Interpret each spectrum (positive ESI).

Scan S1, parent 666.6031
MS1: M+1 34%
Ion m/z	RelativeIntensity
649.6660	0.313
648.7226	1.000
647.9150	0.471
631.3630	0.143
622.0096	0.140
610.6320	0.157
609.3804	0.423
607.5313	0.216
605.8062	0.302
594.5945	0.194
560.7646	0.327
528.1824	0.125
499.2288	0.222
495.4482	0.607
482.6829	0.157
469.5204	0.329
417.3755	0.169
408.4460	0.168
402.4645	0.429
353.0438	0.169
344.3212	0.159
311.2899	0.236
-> Ion formula probably C41H80NO5+. Some main peaks are unassigned, so the spectrum may be mixed. Observed at 98.7 min. CE 35.

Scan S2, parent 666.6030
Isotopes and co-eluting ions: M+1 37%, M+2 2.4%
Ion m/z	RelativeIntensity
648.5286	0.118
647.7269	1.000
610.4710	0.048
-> Likely inorganic or metal-containing ion. Observed at 102.8 min. CE 35.

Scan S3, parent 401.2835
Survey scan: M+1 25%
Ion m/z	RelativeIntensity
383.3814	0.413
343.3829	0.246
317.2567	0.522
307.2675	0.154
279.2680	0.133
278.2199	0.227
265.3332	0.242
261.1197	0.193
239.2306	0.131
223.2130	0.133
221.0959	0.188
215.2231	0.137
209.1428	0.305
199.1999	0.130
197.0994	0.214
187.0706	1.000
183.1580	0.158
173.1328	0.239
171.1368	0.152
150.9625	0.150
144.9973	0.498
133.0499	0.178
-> Neutral losses: C6H10O5 to 239.2306. Observed at 102.5 min. CE 35.

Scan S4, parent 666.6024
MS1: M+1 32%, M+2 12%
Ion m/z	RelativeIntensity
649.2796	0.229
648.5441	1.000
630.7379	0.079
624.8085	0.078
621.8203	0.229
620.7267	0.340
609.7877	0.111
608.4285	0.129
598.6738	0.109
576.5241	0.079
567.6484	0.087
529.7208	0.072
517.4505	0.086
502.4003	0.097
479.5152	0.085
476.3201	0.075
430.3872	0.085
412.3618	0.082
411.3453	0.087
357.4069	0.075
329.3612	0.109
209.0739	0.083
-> Ion formula probably C41H80NO5+. Some main peaks are unassigned, so the spectrum may be mixed. Observed at 98.7 min. CE 35.

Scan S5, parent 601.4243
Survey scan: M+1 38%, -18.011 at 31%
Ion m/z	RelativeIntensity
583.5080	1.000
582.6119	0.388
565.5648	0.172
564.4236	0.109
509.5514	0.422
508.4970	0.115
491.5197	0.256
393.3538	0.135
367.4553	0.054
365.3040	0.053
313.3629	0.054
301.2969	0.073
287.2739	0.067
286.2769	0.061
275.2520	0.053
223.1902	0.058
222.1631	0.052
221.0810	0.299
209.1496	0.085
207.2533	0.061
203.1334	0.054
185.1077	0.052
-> Ion formula probably C40H57O4+. Some main peaks are unassigned, so the spectrum may be mixed. Observed at 101.5 min. CE 35.

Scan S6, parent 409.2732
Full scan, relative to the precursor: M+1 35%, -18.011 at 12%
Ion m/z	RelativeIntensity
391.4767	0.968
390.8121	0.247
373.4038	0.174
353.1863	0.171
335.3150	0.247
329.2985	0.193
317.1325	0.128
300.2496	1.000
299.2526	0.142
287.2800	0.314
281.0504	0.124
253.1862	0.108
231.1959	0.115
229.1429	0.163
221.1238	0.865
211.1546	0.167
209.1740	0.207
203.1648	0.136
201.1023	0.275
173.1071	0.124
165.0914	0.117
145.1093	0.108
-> Not annotated. Observed at 98.3 min. CE 35.

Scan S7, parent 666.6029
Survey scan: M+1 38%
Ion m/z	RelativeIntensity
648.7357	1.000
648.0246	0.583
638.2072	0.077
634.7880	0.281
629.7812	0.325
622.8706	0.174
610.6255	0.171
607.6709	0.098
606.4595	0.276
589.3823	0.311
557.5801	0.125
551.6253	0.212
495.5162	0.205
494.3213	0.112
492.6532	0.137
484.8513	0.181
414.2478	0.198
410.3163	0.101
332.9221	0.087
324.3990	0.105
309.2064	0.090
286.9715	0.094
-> Ion formula probably C41H80NO5+. A better scan would help confirm this. Some main peaks are unassigned, so the spectrum may be mixed. Observed at 98.2 min. CE 35.

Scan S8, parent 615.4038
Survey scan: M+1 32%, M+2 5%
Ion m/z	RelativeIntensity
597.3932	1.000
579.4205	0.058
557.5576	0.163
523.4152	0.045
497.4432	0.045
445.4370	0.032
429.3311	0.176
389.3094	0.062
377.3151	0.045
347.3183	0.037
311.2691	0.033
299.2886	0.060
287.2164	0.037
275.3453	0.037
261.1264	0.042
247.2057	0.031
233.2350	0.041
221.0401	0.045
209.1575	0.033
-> Neutral losses: H2O to 597.3932. Tentative formulas, best first: C32H59N2O7S+ 0.74. The first would be C32H58N2O7S as [M+H]+. Under C32H59N2O7S+: peaks explained: 597.3932 C32H57N2O6S+, 429.3311 C23H45N2O5+, 389.3094 C22H45O3S+, 377.3151 C23H41N2O2+, 221.0401 C6H9N2O7+. Observed at 99.4 min. CE 35.

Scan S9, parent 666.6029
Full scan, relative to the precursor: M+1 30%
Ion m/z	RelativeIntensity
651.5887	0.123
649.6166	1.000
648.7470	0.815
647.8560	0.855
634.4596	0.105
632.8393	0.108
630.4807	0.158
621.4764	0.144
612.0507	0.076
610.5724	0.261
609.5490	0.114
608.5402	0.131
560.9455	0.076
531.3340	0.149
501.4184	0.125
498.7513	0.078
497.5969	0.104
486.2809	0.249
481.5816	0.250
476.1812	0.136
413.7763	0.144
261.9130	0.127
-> Ion formula probably C41H80NO5+. A better scan would help confirm this. Some main peaks are unassigned, so the spectrum may be mixed. Observed at 101.7 min. CE 35.

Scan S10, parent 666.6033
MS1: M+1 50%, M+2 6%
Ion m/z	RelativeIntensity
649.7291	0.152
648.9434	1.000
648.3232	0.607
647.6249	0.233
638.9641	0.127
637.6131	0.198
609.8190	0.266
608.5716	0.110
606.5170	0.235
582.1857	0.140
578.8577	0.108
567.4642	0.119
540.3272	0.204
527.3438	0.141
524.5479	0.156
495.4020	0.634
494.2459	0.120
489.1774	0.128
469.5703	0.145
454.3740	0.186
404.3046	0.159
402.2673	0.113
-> Ion formula probably C41H80NO5+. A better scan would help confirm this. Some main peaks are unassigned, so the spectrum may be mixed. Observed at 98.6 min. CE 35.

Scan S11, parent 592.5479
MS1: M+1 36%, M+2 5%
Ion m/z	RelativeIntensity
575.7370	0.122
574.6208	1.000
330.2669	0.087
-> Likely inorganic or metal-containing ion. Observed at 101.1 min. CE 35.

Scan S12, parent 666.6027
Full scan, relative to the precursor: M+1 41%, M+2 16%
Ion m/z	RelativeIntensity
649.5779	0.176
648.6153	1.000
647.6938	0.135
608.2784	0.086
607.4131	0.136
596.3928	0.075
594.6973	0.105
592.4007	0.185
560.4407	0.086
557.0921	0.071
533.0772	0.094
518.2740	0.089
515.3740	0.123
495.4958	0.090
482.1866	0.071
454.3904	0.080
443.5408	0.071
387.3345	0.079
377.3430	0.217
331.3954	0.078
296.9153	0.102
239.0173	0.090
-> Ion formula probably C41H80NO5+. A better scan would help confirm this. Some main peaks are unassigned, so the spectrum may be mixed. Observed at 98.3 min. CE 35.

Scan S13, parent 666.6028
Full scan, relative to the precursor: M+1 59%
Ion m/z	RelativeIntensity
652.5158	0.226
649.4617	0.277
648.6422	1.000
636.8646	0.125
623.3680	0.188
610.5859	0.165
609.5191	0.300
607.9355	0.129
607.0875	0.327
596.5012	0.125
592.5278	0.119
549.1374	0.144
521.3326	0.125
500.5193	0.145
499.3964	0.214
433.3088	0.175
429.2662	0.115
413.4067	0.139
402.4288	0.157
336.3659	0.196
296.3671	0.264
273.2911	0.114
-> Ion formula probably C41H80NO5+. A better scan would help confirm this. Some main peaks are unassigned, so the spectrum may be mixed. Observed at 98.6 min. CE 35.

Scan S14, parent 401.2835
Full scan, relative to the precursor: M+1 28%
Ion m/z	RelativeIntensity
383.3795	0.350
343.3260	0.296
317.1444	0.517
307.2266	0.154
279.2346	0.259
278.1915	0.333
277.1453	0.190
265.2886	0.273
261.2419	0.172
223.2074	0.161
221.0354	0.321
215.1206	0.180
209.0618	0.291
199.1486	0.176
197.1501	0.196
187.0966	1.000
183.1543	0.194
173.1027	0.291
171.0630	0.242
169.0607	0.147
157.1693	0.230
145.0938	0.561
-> Unknown. Observed at 102.4 min. CE 35.

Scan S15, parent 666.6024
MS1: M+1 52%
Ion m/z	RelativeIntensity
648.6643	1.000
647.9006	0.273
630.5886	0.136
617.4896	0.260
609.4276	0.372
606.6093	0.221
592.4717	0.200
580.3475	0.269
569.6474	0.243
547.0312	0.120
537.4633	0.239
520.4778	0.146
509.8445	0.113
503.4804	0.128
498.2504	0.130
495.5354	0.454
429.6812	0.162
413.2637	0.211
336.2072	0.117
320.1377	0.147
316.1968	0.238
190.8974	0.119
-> Ion formula probably C41H80NO5+. A better scan would help confirm this. Some main peaks are unassigned, so the spectrum may be mixed. Observed at 98.6 min. CE 35.

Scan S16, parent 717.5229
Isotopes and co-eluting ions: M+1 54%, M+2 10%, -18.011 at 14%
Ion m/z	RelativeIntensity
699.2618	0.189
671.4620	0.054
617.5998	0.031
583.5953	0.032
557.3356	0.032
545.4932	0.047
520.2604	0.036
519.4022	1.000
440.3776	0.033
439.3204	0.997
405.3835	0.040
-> Tentative formulas, best first: C43H74O6P+ 0.34. Observed at 98.5 min. CE 35.

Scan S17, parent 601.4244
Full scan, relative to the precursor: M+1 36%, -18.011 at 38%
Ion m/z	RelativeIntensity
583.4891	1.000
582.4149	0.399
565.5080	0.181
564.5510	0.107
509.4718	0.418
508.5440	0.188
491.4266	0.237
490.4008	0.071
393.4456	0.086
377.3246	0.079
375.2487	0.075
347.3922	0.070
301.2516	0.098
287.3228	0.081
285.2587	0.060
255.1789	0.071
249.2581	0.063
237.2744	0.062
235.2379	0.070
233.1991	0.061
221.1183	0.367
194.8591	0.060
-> Ion formula probably C40H57O4+. Some main peaks are unassigned, so the spectrum may be mixed. Observed at 101.6 min. CE 35.

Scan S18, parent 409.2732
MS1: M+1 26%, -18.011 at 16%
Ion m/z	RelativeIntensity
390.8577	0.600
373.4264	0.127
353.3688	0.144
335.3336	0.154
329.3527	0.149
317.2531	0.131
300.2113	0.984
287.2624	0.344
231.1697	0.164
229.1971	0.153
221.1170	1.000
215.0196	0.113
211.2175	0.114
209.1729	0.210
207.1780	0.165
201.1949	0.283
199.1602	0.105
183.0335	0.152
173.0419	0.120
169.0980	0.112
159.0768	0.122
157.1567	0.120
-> Ion formula probably C27H37O3+. Some main peaks are unassigned, so the spectrum may be mixed. Observed at 98.4 min. CE 35.

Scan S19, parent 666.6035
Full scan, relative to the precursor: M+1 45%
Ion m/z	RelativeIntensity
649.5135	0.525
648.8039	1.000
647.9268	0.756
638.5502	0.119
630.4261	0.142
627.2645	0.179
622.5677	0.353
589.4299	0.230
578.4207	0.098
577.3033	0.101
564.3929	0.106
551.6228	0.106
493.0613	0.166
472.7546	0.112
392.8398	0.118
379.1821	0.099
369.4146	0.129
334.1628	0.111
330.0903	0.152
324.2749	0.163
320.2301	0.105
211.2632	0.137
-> Ion formula probably C41H80NO5+. A better scan would help confirm this. Some main peaks are unassigned, so the spectrum may be mixed. Observed at 98.3 min. CE 35.

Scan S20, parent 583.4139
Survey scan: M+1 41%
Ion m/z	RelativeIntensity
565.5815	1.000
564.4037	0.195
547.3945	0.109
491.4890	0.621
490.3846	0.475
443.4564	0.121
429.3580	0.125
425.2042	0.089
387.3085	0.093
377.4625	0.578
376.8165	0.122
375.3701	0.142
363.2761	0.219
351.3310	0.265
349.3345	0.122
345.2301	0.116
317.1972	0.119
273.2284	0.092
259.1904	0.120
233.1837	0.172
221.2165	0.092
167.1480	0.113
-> Neutral losses: 2 H2O to 547.3945. Observed at 100.0 min. CE 35.

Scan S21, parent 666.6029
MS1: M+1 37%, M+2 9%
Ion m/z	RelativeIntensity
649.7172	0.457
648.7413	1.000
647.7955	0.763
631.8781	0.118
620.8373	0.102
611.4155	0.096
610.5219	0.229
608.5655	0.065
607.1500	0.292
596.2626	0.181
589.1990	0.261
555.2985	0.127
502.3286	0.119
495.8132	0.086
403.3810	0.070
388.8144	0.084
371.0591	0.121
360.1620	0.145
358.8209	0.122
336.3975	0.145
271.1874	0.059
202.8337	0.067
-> Ion formula probably C41H80NO5+. A better scan would help confirm this. Some main peaks are unassigned, so the spectrum may be mixed. Observed at 101.7 min. CE 35.

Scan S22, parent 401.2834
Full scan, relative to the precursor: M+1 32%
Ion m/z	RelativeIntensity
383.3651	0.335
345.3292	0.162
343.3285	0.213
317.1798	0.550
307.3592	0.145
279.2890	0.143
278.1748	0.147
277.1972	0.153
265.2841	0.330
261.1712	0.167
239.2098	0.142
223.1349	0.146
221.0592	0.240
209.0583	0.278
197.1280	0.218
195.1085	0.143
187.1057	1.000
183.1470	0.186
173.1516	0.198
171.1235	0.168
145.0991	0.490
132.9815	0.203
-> No confident match or formula. Observed at 102.5 min. CE 35.

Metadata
Listed for the study as a whole: Petroselinum crispum, blank sample
Instrument: LTQ-FT (Thermo Fisher Scientific)
Run details: treatment: cultivation shelf grown; tissue: shoot; organism: Petroselinum crispum; cultivar: Paramount
Dataset: LC-MS analysis of parsley
Accession: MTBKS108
